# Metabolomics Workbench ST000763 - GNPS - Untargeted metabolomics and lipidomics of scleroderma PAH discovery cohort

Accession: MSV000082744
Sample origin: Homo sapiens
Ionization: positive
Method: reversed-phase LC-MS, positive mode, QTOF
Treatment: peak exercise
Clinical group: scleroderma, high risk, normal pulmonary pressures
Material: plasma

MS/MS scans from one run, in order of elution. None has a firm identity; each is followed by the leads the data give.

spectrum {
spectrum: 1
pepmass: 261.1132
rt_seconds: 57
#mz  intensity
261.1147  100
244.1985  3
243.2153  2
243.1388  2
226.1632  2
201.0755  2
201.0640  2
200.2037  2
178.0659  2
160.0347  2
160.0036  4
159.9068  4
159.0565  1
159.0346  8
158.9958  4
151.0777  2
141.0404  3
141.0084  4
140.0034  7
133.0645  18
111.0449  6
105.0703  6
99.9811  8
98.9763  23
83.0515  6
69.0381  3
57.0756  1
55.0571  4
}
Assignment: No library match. Formula: undetermined. Low-mass fragments fit 111.0449 C6H7O2+, 105.0703 C8H9+.

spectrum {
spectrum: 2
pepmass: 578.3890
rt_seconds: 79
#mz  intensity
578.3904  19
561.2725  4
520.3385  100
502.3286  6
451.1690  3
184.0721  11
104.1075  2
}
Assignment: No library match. Formula: undetermined.

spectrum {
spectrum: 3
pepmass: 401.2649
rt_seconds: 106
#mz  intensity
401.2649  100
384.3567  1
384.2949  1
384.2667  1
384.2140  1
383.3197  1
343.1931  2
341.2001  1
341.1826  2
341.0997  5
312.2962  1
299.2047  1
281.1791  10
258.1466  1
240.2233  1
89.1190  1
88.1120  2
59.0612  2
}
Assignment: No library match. Formula: undetermined. Low-mass fragments fit 88.1120 C5H14N+, 59.0612 C2H7N2+.

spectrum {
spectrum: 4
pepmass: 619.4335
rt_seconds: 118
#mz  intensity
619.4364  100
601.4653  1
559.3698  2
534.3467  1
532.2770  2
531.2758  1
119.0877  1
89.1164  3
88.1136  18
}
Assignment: Ion formula probably C31H64NaO10+. This ion alone may not settle the call.

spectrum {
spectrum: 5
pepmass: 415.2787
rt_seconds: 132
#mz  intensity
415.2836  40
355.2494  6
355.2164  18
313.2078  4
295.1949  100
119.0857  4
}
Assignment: Ion formula probably C21H44KO5+. This ion alone may not settle the call. Some main peaks are unassigned, so the spectrum may be mixed.

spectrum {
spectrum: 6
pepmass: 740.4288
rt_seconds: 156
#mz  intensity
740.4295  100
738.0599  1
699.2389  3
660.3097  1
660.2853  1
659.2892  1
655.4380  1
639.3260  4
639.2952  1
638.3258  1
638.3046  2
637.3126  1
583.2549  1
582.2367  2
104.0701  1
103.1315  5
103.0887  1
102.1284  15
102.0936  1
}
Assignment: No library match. Formula: undetermined. Low-mass fragments fit 104.0701 C4H10NO2+, 102.1284 C6H16N+.

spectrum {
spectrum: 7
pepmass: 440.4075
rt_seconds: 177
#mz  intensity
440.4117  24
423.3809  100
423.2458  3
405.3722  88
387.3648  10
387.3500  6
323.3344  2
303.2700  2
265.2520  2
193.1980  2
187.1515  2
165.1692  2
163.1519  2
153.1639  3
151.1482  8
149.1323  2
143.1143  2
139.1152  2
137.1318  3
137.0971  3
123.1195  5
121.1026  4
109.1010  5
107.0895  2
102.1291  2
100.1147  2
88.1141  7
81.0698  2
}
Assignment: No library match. Formula: undetermined. Losses from the precursor: H2O + NH3 to 405.3722. Low-mass fragments fit 151.1482 C11H19+.

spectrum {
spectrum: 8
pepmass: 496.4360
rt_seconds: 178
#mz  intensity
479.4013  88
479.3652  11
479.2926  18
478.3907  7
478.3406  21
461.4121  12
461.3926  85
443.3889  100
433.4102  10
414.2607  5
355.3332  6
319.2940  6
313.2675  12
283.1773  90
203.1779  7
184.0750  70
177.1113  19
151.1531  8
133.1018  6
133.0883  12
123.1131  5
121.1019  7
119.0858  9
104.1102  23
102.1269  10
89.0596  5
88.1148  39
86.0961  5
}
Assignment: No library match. Formula: undetermined. Low-mass fragments fit 133.1018 C10H13+, 121.1019 C9H13+, 119.0858 C9H11+.

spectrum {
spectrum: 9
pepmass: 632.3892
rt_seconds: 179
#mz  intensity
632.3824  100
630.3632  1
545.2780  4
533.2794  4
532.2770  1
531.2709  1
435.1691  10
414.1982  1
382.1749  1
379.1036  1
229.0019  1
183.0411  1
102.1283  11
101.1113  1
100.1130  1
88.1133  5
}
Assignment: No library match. Formula: undetermined. Low-mass fragments fit 102.1283 C6H16N+, 100.1130 C6H14N+.

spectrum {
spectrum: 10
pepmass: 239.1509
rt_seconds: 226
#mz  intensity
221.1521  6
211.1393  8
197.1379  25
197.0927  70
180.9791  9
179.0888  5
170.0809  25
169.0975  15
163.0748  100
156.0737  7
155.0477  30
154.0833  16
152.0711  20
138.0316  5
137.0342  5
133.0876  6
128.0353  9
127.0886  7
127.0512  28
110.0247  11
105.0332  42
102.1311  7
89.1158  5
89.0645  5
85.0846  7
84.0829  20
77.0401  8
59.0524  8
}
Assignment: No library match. Formula: undetermined. Low-mass fragments fit 152.0711 C8H10NO2+, 110.0247 C5H4NO2+.

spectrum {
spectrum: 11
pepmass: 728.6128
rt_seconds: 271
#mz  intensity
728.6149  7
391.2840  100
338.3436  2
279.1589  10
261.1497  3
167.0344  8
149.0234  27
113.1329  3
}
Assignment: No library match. Formula candidates: C46H82NO5+ (100% of fragment height).

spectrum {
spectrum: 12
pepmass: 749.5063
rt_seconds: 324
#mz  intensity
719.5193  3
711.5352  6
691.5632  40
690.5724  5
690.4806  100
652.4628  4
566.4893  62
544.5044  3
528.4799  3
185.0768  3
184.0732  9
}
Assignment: Tentatively the lipid PS 32:2 (C38H70NO10P, [M+NH4]+).
Peak formulas, by exact mass: 184.0732 C5H15NO4P+; 566.4893 C31H69NO5P+ loss of C7H5NO5

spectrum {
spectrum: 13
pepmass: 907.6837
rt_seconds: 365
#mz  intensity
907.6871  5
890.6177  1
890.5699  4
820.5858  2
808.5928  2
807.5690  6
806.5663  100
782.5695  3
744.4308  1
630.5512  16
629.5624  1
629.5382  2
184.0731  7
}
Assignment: Tentatively the lipid Hex2Cer 36:1;O2 (C48H91NO13, [M+NH4]+).
Peak formulas, by exact mass: 806.5663 C42H80NO13+ loss of C6H15N; 907.6871 C48H95N2O13+ (precursor)

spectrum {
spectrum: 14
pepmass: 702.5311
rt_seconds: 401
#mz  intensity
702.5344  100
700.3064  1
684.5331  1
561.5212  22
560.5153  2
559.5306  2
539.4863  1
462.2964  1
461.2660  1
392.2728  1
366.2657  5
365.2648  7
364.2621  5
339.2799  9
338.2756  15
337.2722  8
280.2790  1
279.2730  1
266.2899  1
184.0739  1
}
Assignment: Ion formula probably C39H75NO7P+. What was isolated is the M+2 isotope of that ion.

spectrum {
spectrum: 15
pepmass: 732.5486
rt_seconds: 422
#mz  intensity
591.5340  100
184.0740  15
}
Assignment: The ion is C40H79NO8P+.
Peak formulas, by exact mass: 184.0740 C5H15NO4P+; 591.5340 C38H71O4+ loss of C2H8NO4P

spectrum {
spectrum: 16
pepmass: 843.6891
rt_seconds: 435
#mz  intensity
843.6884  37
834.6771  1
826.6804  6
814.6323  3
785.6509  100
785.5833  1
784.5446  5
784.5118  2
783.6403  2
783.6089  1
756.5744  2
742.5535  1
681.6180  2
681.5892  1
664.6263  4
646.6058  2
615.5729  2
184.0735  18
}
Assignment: Tentatively the lipid PC O-40:3 (C48H92NO7P, [M+NH4]+). This scan alone may not settle the call.
Peak formulas, by exact mass: 184.0735 C5H15NO4P+; 785.6509 C45H90N2O6P+ loss of C3H6O; 843.6884 C48H96N2O7P+ (precursor)

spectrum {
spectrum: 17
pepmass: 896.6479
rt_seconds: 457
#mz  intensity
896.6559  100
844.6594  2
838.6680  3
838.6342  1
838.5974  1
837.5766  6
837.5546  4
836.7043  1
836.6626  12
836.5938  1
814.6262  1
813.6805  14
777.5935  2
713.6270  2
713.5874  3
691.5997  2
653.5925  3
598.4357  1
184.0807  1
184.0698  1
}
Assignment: Ion formula probably C52H92NNaO7P+. This ion alone may not settle the call.
Peak formulas, by exact mass: 598.4357 C35H62NNaO3P+; 836.5938 C49H84NNaO6P+ loss of C3H8O; 837.5766 C49H83NaO7P+ loss of C3H9N; 896.6559 C52H92NNaO7P+ (precursor)

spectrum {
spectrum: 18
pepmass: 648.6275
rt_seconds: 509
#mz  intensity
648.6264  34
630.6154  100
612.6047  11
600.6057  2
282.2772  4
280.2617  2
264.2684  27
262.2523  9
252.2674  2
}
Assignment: The ion is C42H82NO3+. This scan alone may not settle the call.

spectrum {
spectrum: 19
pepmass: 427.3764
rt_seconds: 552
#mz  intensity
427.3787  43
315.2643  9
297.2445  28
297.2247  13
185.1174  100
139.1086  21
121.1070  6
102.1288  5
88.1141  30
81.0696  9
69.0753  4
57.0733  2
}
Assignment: Ion C26H51O4+, likely [M+H]+ of C26H50O4; structure open.
Possible structures for C26H50O4 [M+H]+ (probability): Dioctyl sebacate, CCCCCCCCOC(=O)CCCCCCCCC(=O)OCCCCCCCC: 30%; bis (2ethylhexyl) sebacate, CCCCC(CC)COC(=O)CCCCCCCCC(=O)OCC(CC)CCCC: 7%; 10-O-(2-ethylhexyl) 1-O-octyl decanedioate, CCCCCCCCOC(=O)CCCCCCCCC(=O)OCC(CC)CCCC: 5%; bis(6-methylheptyl) decanedioate, CC(C)CCCCCOC(=O)CCCCCCCCC(=O)OCCCCCC(C)C: 4%; other: 54%
Peak formulas, by exact mass: 81.0696 C6H9+; 185.1174 C10H17O3+; 297.2445 C18H33O3+ loss of C8H18O; 427.3787 C26H51O4+ (precursor)
